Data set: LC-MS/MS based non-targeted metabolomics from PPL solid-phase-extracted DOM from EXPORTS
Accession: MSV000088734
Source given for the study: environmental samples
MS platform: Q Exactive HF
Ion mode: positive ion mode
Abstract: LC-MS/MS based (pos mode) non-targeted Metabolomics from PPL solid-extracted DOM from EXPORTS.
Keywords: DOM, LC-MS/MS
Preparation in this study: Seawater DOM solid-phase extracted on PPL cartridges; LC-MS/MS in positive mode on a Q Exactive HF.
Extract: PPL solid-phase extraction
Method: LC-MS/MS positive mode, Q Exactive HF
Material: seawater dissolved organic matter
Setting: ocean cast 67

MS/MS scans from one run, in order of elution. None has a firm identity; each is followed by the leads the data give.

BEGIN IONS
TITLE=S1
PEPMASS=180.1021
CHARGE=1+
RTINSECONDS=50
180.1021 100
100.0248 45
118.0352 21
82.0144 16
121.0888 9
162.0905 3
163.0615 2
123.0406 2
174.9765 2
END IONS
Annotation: Ion formula C10H14NO2+; adduct and structure open. This scan alone may not settle the call.

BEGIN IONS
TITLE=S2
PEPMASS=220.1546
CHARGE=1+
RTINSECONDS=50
220.1530 100 precursor
112.0759 88 C6H10NO+
85.0290 56 C4H5O2+
188.1280 48 C9H18NO3+ loss of CH4O
88.0760 40 C4H10NO+
128.0708 37
60.0452 36 C2H6NO+
126.0918 34 C7H12NO+ loss of C3H10O3
113.0600 28 C6H9O2+
197.9915 28
END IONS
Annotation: Ion C10H22NO4+, likely [M+H]+ of C10H21NO4; structure open.

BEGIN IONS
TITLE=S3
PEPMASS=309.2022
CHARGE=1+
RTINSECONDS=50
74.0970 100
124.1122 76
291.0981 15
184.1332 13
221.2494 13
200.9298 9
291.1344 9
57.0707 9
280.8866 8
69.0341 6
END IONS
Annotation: Tentative formulas, best first: C13H29N2O6+ (44% of fragment height). Low-mass fragments fit 74.0970 C4H12N+, 69.0341 C4H5O+.

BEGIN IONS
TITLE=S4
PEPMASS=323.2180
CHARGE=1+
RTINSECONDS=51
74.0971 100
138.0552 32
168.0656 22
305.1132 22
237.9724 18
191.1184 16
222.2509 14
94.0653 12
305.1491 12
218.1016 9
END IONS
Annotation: Low-mass fragments fit 94.0653 C6H8N+, 74.0971 C4H12N+.

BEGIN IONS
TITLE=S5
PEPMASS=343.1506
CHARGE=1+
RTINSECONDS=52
343.1506 100 precursor
297.1081 15
283.1297 12 C13H19N2O5+ loss of C2H4O2
310.1161 11 C14H18N2O6+•
297.1458 11 C14H21N2O5+ loss of CH2O2
328.1273 11 C14H20N2O7+•
255.0975 9 C11H15N2O5+ loss of C4H8O2
282.1217 8 C13H18N2O5+•
253.1181 6
138.0551 5 C7H8NO2+
END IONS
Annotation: Ion C15H23N2O7+, likely [M+H]+ of C15H22N2O7; structure open.

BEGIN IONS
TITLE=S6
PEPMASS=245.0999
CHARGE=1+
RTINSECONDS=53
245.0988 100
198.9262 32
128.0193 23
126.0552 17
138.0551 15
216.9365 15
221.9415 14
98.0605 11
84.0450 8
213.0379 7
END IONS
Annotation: Low-mass fragments fit 138.0551 C7H8NO2+, 126.0552 C6H8NO2+, 98.0605 C5H8NO+, 84.0450 C4H6NO+. Possible markers: 84.0450 (glutamate or glutamine fragment).

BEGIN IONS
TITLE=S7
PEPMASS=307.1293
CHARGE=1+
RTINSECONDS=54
307.1294 100 precursor
164.9210 14
74.0971 9 C4H12N+
289.1196 8 C15H17N2O4+ loss of H2O
261.1234 5 C14H17N2O3+ loss of CH2O2
263.1408 4 C14H19N2O3+ loss of CO2
152.0711 4 C8H10NO2+
289.0846 3
261.0843 3
57.0707 3 C4H9+
END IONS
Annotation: Best ion formula, uncertain: C15H19N2O5+.

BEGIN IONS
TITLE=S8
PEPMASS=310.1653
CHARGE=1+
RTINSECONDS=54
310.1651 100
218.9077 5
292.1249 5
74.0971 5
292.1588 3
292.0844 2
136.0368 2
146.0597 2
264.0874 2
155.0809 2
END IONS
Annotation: Best ion formula, uncertain: C16H24NO5+. This scan alone may not settle the call.

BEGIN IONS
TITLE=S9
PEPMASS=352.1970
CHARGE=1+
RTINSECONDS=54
174.1129 100 C8H16NO3+
74.0969 90 C4H12N+
132.1013 55
88.0759 51 C4H10NO+
221.0745 47
206.1389 45 C9H20NO4+
98.0600 41 C5H8NO+
74.0605 41 C3H8NO+
118.0862 41 C5H12NO2+
334.0996 35
END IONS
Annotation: Ion C15H30NO8+, likely [M+H]+ of C15H29NO8; structure open. This scan alone may not settle the call.

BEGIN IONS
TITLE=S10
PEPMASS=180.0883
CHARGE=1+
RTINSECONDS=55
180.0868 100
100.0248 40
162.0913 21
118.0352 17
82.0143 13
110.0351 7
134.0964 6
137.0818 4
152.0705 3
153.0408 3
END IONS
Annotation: Mass differences fit HNCO to 137.0818. Low-mass fragments fit 110.0351 C4H4N3O+.

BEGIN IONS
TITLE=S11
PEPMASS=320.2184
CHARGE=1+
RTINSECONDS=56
74.0970 100 C4H12N+
126.0550 44 C6H8NO2+
215.1024 13
57.0705 9 C4H9+
84.0449 8 C4H6NO+
156.0661 8 C7H10NO3+
85.0288 7 C4H5O2+
302.1097 5
110.0609 5 C6H8NO+
86.0604 4 C4H8NO+
END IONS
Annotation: Best ion formula, uncertain: C14H30N3O5+. Another ion of the same compound would help confirm this.

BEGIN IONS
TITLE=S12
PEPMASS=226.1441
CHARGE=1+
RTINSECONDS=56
226.1443 100 precursor
71.0498 24 C4H7O+
73.0654 9 C4H9O+
208.1336 7 C12H18NO2+ loss of H2O
103.0757 7 C5H11O2+
208.0972 6
124.0398 6 C6H6NO2+
112.0764 4 C6H10NO+
138.0552 4 C7H8NO2+ loss of C5H12O
208.0615 3
END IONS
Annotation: Ion C12H20NO3+, likely [M+H]+ of C12H19NO3; structure open.

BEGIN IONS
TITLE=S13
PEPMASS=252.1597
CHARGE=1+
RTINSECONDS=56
252.1597 100 precursor
234.1487 2 C14H20NO2+ loss of H2O
234.1130 2
206.1177 2 C12H16NO2+ loss of C2H6O
219.0940 2
180.1018 2 C10H14NO2+ loss of C4H8O
178.0860 2 C10H12NO2+ loss of C4H10O
194.1176 2 C11H16NO2+ loss of C3H6O
234.0766 1
166.1232 1 C10H16NO+ loss of C4H6O2
END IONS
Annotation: Best ion formula, uncertain: C14H22NO3+.

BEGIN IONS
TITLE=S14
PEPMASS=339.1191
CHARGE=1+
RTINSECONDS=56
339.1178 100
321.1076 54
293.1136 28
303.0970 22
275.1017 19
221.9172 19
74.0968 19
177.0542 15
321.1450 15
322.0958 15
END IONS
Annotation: Best ion formula, uncertain: C15H19N2O7+. This scan alone may not settle the call.

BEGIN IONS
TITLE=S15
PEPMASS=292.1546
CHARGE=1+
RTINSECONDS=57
292.1559 100 precursor
274.1488 3
126.0557 3 C6H8NO2+
274.1085 2
206.1177 2 C12H16NO2+ loss of C4H6O2
87.0449 2 C4H7O2+
192.1392 2 C12H18NO+
98.0604 2 C5H8NO+
74.0973 2 C4H12N+
84.0451 2 C4H6NO+
END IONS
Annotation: Best ion formula, uncertain: C16H22NO4+.

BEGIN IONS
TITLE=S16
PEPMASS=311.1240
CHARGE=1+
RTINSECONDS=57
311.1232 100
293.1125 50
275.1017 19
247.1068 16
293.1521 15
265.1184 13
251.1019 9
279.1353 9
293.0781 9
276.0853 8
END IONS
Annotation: Ion formula C14H19N2O6+; adduct and structure open. This scan alone may not settle the call.

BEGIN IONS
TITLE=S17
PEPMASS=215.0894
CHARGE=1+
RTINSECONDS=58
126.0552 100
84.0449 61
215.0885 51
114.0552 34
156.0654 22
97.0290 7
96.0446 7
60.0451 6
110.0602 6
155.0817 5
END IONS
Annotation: Low-mass fragments fit 110.0602 C6H8NO+, 96.0446 C5H6NO+, 84.0449 C4H6NO+, 60.0451 C2H6NO+. Possible markers: 84.0449 (glutamate or glutamine fragment).

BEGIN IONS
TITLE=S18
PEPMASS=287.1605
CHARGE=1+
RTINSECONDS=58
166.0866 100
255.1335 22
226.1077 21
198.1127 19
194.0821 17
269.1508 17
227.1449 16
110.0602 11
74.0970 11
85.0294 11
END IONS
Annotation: Tentative formulas, best first: C13H23N2O5+ (61% of fragment height). Top candidate: [M+H]+ of C13H22N2O5. Assuming C13H23N2O5+: assigned ions: 269.1508 C13H21N2O4+, 226.1077 C11H16NO4+, 198.1127 C10H16NO3+, 194.0821 C10H12NO3+, 166.0866 C9H12NO2+, 110.0602 C6H8NO+, 85.0294 C4H5O2+, 74.0970 C4H12N+. Mass differences fit H2O to 269.1508.

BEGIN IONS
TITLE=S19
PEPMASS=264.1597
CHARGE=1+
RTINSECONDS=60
264.1593 100 precursor
196.0970 12 C10H14NO3+ loss of C5H8
111.0443 5 C6H7O2+
246.1128 5
218.1178 4 C13H16NO2+ loss of C2H6O
219.8784 4
104.0708 3 C4H10NO2+
129.0547 3 C6H9O3+
83.0496 3 C5H7O+
85.0291 2 C4H5O2+
END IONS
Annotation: Best ion formula, uncertain: C15H22NO3+.

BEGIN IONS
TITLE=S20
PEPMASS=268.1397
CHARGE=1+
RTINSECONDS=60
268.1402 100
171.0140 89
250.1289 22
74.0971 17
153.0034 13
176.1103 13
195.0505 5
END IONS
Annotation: Mass differences fit H2O to 250.1289. Low-mass fragments fit 74.0971 C4H12N+.

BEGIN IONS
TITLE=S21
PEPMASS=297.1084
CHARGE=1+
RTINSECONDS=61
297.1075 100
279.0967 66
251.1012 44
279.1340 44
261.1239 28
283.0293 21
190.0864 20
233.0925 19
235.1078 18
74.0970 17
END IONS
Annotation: Best ion formula, uncertain: C13H17N2O6+. This scan alone may not settle the call.

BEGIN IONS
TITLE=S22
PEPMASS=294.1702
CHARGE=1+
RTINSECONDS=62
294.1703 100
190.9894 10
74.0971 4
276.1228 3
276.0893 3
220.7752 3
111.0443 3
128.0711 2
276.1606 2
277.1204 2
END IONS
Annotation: Best ion formula, uncertain: C16H24NO4+. This scan alone may not settle the call.

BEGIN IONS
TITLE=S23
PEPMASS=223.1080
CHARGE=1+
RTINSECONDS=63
223.1081 100 precursor
205.0978 27 C11H13N2O2+ loss of H2O
177.1025 24 C10H13N2O+ loss of CH2O2
205.0638 8
164.9208 8
140.0706 5 C7H10NO2+ loss of C4H5NO
187.0864 4 C11H11N2O+ loss of 2 H2O
163.0873 4 C9H11N2O+ loss of C2H4O2
206.0807 3
199.9883 3
END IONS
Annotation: Best ion formula, uncertain: C11H15N2O3+.

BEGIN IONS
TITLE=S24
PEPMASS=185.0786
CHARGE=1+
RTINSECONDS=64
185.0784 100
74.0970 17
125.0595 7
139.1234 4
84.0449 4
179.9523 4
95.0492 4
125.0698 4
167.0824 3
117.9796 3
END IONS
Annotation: Unknown.

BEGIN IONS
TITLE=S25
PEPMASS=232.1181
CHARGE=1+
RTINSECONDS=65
208.9550 100
83.0497 74 C5H7O+
85.0289 69 C4H5O2+
111.0442 52 C6H7O2+
84.0451 52 C4H6NO+
126.0553 43 C6H8NO2+
128.0708 38 C6H10NO2+
110.0598 33 C6H8NO+
86.0604 29 C4H8NO+
104.0706 29 C4H10NO2+
END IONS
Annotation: Ion formula C10H18NO5+; adduct and structure open. Another ion of the same compound would help confirm this.

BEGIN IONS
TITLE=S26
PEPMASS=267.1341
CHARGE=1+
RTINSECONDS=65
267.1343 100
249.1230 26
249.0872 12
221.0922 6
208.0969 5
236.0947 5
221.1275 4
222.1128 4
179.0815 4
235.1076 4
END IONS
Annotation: Best ion formula, uncertain: C13H19N2O4+.

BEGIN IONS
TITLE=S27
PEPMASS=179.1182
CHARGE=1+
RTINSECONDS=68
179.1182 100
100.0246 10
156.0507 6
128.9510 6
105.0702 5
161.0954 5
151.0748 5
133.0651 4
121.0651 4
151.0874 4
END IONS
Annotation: Best ion formula, uncertain: C10H15N2O+. The call may need more than this one scan.

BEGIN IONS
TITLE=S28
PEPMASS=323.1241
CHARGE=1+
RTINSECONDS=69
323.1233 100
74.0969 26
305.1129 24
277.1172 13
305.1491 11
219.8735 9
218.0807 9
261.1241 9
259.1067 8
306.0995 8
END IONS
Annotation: Ion formula C15H19N2O6+; adduct and structure open.

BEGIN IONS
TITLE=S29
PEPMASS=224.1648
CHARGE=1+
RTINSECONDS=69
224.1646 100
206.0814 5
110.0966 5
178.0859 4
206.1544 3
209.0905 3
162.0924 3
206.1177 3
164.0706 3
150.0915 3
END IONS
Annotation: Best ion formula, uncertain: C13H22NO2+. This scan alone may not settle the call.

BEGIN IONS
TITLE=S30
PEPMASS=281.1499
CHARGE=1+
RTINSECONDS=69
281.1495 100 precursor
245.1284 48 C14H17N2O2+ loss of 2 H2O
263.1384 31
263.1026 6
END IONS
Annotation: Ion formula C14H21N2O4+; adduct and structure open. This scan alone may not settle the call.
